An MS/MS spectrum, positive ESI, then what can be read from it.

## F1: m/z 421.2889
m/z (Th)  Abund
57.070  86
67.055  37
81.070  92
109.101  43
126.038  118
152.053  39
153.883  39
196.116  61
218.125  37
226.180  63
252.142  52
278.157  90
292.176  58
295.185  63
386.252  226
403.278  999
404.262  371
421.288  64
Precursor loses NH3 to 404.262, H2O to 403.278, H2O + NH3 to 386.252. Peaks explained: 404.262 C24H38NO2S+, 403.278 C24H39N2OS+, 386.252 C24H36NOS+, 126.038 C6H8NS+. Best ion formula, uncertain: C24H41N2O2S+. Retention 9.7 min.

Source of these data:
Sample origin: Mus musculus
Mass spectrometer: Q Exactive
Study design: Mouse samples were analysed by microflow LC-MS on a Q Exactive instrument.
Preparation in this study: Microflow LC on a Q Exactive.
Method: microflow LC, Q Exactive
Project: 07192021 samples QE data
Keywords: mouse
